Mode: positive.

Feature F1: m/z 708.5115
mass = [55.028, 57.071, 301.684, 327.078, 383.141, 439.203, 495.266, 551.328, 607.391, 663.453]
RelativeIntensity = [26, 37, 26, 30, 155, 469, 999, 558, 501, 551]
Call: Ranked ion formulas (unconfirmed): C44H71NO4P+, score 0.23. Elutes at 11.0 min.

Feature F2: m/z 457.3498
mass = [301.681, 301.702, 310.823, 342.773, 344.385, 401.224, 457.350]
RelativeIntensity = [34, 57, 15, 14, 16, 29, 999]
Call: The ion is C24H50NaO6+. Another ion of the same compound would help confirm this. Elutes at 11.6 min.

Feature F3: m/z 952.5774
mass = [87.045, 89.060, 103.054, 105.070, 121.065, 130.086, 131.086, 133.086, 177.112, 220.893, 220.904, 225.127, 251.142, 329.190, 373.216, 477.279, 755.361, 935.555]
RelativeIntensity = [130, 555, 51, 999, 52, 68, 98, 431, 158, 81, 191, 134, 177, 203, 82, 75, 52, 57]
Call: Not annotated. Elutes at 10.6 min.

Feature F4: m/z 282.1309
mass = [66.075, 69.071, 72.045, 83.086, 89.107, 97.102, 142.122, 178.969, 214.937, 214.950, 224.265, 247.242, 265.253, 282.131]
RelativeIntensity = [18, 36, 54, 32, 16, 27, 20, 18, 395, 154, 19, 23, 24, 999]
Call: No confident match or formula. Elutes at 11.6 min.

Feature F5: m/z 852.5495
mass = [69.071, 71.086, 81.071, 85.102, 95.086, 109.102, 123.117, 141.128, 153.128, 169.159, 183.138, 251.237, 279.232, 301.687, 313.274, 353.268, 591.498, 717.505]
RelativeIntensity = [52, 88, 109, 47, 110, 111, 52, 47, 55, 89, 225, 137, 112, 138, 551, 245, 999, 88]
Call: Unassigned. Elutes at 11.0 min.

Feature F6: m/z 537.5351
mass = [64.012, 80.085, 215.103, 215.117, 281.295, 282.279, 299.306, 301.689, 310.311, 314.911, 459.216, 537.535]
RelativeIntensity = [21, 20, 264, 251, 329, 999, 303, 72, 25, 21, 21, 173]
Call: Best ion formula, uncertain: C34H69N2O2+. This spectrum alone may not be enough to confirm it. Elutes at 11.6 min.
Candidates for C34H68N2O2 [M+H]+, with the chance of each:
  N-[2-(hexadecanoylamino)ethyl]hexadecanamide, CCCCCCCCCCCCCCCC(=O)NCCNC(=O)CCCCCCCCCCCCCCC, p=0.48
  other, p=0.52
Peak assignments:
  281.295: C18H37N2+
  282.279: C18H36NO+
  299.306: C18H39N2O+
  537.535: C34H69N2O2+ (precursor)

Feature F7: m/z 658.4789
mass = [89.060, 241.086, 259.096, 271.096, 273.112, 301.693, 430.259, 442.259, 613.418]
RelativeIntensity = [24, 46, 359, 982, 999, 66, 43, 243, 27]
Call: Ranked ion formulas (unconfirmed): C38H64N3O6+, score 0.26. Elutes at 10.6 min.

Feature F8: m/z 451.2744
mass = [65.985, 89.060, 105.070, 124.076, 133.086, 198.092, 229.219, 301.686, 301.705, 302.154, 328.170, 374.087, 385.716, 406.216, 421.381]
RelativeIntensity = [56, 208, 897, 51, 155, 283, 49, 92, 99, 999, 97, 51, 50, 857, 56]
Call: No annotation. Elutes at 10.7 min.

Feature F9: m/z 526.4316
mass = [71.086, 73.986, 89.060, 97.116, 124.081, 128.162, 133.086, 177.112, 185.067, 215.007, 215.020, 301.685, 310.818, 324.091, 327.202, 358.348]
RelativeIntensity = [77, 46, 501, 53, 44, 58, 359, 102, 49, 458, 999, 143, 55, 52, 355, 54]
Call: Best ion formula, uncertain: C27H60NO8+. This spectrum alone may not be enough to confirm it. Elutes at 11.8 min.

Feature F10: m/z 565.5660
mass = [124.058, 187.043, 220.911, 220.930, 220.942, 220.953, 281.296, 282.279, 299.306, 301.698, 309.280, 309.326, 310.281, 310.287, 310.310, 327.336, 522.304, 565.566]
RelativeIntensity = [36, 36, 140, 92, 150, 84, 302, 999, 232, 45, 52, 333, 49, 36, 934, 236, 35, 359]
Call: [M+H]+ of C36H72N2O2; probably N-[2-(hexadecanoylamino)ethyl]octadecanamide, CCCCCCCCCCCCCCCCCC(=O)NCCNC(=O)CCCCCCCCCCCCCCC or a near isomer. Elutes at 11.7 min.

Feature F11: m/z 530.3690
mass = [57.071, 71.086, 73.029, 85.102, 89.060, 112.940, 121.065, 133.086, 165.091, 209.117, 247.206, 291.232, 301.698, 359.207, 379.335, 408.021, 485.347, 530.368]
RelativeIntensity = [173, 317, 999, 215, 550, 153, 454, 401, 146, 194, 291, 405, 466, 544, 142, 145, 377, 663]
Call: Tentatively CCCCCCCCc1ccc(OCCOCCOCCOCCOCCOCCOCC=O)cc1 or a related isomer (C28H48O8, [M+NH4]+). Elutes at 10.9 min.
Peak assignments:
  57.071: C4H9+
  71.086: C5H11+
  73.029: C3H5O2+
  85.102: C6H13+
  121.065: C8H9O+
  165.091: C10H13O2+
  209.117: C12H17O3+
  247.206: C17H27O+
  291.232: C19H31O2+
  359.207: C18H31O7+
  530.368: C28H52NO8+ (precursor)

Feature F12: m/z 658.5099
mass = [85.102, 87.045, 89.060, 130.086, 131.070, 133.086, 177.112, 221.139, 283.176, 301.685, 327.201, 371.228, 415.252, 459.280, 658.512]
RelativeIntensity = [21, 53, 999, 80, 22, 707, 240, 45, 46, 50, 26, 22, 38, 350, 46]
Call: Ion C33H72NO11+, likely [M+NH4]+ of C33H68O11; structure open. Elutes at 11.0 min.
Candidates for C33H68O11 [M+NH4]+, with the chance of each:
  C13-Alcohol-10-ethoxylate, CCCCCCCCCCCCCOCCOCCOCCOCCOCCOCCOCCOCCOCCOCCO, p=0.23
  CCCCCCCCCCCC(C)OCCOCCOCCOCCOCCOCCOCCOCCOCCOCCO, p=0.20
  CC(C)CCCCCCCCCCOCCOCCOCCOCCOCCOCCOCCOCCOCCOCCO, p=0.05
  other, p=0.52
Peak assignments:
  87.045: C4H7O2+
  89.060: C4H9O2+
  133.086: C6H13O3+
  177.112: C8H17O4+
  221.139: C10H21O5+
  283.176: C12H27O7+
  459.280: C20H43O11+
  658.512: C33H72NO11+ (precursor)

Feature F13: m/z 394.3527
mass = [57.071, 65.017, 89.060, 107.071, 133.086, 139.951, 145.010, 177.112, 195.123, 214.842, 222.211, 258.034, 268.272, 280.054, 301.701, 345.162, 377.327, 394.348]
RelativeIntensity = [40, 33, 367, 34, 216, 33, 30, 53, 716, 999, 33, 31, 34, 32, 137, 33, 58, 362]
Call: Ion C21H48NO5+, likely [M+NH4]+ of C21H44O5; structure open. This scan alone may not settle the call. Elutes at 11.4 min.
Candidates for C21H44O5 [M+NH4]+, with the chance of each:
  2-[2-[2-(2-tridecoxyethoxy)ethoxy]ethoxy]ethanol, CCCCCCCCCCCCCOCCOCCOCCOCCO, p=0.12
  2-[2-[2-(2-tridecan-7-yloxyethoxy)ethoxy]ethoxy]ethanol, CCCCCCC(CCCCCC)OCCOCCOCCOCCO, p=0.06
  CCCCCCCCCCCC(C)OCCOCCOCCOCCO (in silico), p=0.04
  other, p=0.78
Peak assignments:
  195.123: C8H19O5+
  377.327: C21H45O5+

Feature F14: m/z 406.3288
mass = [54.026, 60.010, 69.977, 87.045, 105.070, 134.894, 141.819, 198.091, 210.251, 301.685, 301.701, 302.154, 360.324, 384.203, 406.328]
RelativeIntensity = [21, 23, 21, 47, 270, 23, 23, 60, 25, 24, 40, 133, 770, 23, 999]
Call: Tentatively 4-hydroxy-1-octadecylpyrrolidine-2-carboxylic acid, CCCCCCCCCCCCCCCCCCN1CC(O)CC1C(=O)O or a related isomer (C23H45NO3, [M+Na]+). Elutes at 11.9 min.
Candidates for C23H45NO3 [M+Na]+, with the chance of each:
  4-hydroxy-1-octadecylpyrrolidine-2-carboxylic acid, CCCCCCCCCCCCCCCCCCN1CC(O)CC1C(=O)O, p=0.55
  other, p=0.45
Peak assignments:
  87.045: C4H7O2+
  105.070: C8H9+
  360.324: C22H43NNaO+
  406.328: C23H45NNaO3+ (precursor)

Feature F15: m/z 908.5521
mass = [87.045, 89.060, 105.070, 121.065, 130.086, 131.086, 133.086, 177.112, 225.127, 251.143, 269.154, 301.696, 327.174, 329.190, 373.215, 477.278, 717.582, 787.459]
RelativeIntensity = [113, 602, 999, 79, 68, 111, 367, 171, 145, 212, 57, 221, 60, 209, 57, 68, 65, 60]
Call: No annotation. Elutes at 10.6 min.

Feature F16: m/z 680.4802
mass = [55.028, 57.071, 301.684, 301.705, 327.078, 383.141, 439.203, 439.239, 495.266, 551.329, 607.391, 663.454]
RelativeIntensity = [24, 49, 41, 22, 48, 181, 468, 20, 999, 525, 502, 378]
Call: Likely Tris(2,4-di-tert-butylphenyl)phosphate, CC(C)(C)c1ccc(OP(=O)(Oc2ccc(C(C)(C)C)cc2C(C)(C)C)Oc2ccc(C(C)(C)C)cc2C(C)(C)C)c(C(C)(C)C)c1 (C42H63O4P, [M+NH4]+). Likely class: Organic phosphoric acids and derivatives. Elutes at 10.9 min.
Candidates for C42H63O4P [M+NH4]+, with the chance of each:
  Tris(2,4-di-tert-butylphenyl)phosphate, CC(C)(C)c1ccc(OP(=O)(Oc2ccc(C(C)(C)C)cc2C(C)(C)C)Oc2ccc(C(C)(C)C)cc2C(C)(C)C)c(C(C)(C)C)c1, p=0.84
  other, p=0.16
Peak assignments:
  57.071: C4H9+
  327.078: C18H16O4P+
  383.141: C22H24O4P+
  439.203: C26H32O4P+
  495.266: C30H40O4P+
  551.329: C34H48O4P+
  607.391: C38H56O4P+
  663.454: C42H64O4P+

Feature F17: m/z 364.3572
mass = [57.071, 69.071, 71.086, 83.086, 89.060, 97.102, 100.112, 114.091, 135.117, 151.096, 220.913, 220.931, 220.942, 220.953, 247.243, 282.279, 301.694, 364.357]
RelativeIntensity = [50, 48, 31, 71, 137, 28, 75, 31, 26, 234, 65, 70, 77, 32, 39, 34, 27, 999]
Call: Best ion formula, uncertain: C24H46NO+. This spectrum alone may not be enough to confirm it. Elutes at 11.6 min.

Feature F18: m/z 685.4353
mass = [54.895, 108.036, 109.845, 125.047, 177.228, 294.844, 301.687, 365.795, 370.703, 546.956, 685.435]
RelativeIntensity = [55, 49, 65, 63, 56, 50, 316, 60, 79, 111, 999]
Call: The ion is C42H63NaO4P+. Another ion of the same compound would help confirm this. Elutes at 10.9 min.

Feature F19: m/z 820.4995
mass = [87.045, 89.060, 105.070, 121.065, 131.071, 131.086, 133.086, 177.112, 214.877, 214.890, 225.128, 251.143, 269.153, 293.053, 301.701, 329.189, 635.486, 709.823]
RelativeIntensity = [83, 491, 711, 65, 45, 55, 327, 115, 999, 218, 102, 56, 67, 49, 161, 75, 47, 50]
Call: Unknown. Elutes at 10.7 min.

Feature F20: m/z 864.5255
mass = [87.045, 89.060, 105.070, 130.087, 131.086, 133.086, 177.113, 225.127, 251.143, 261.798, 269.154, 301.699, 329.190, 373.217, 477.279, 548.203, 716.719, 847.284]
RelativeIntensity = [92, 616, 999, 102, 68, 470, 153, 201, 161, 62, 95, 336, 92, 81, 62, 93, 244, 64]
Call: Unknown. Elutes at 10.7 min.

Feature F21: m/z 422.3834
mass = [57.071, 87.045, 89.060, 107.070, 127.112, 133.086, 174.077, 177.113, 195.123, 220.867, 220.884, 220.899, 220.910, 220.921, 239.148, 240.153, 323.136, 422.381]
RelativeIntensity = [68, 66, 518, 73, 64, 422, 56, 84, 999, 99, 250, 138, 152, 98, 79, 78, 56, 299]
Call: Ion C23H52NO5+, likely [M+NH4]+ of C23H48O5; structure open. Elutes at 11.1 min.
Candidates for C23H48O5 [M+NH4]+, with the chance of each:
  2-[2-[2-(2-pentadecoxyethoxy)ethoxy]ethoxy]ethanol, CCCCCCCCCCCCCCCOCCOCCOCCOCCO, p=0.48
  other, p=0.52
Peak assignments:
  57.071: C4H9+
  87.045: C4H7O2+
  107.070: C4H11O3+
  127.112: C8H15O+
  195.123: C8H19O5+
  422.381: C23H52NO5+ (precursor)

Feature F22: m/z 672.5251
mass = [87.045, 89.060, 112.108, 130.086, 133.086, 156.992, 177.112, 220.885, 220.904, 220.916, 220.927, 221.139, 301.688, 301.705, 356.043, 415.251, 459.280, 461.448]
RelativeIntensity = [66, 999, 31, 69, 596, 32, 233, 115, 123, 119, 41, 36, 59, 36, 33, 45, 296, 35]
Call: Ion C34H74NO11+, likely [M+NH4]+ of C34H70O11; structure open. Likely class: Organooxygen compounds. Elutes at 11.3 min.
Candidates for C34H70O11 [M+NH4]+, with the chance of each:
  CCCCCCCCCCCCCCOCCOCCOCCOCCOCCOCCOCCOCCOCCOCCO, p=0.28
  CCCCCCCCCCCCC(C)OCCOCCOCCOCCOCCOCCOCCOCCOCCOCCO (in silico), p=0.05
  other, p=0.67
Peak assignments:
  87.045: C4H7O2+
  89.060: C4H9O2+
  133.086: C6H13O3+
  177.112: C8H17O4+
  459.280: C20H43O11+

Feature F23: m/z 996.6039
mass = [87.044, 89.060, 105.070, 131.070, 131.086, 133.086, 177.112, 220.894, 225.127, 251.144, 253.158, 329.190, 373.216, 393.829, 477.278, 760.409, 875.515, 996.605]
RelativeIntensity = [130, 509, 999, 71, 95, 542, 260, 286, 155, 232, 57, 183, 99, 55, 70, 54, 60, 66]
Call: No confident match or formula. Elutes at 10.6 min.

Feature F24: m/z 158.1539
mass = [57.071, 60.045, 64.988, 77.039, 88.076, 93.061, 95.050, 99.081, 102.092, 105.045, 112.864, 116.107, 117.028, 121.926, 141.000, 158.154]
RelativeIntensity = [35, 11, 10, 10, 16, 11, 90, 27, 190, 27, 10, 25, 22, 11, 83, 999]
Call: Best ion formula, uncertain: C9H20NO+. Elutes at 11.6 min.
Peak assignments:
  57.071: C4H9+
  60.045: C2H6NO+
  88.076: C4H10NO+
  99.081: C6H11O+
  102.092: C5H12NO+
  116.107: C6H14NO+
  158.154: C9H20NO+ (precursor)

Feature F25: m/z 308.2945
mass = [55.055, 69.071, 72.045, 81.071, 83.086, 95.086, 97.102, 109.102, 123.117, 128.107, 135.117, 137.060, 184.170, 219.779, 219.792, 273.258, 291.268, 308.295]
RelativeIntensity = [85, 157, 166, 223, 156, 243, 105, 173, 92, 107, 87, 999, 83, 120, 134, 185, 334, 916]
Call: Best ion formula, uncertain: C20H38NO+. Elutes at 11.5 min.

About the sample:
Instrument: Q-Exactive HF
Study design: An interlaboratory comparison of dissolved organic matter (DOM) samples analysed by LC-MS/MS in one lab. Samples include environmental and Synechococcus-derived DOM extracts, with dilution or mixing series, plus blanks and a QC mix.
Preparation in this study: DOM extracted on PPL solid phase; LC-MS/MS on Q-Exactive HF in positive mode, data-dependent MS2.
Run type: pooled QC
Method: Q-Exactive HF, positive mode, MS2
Data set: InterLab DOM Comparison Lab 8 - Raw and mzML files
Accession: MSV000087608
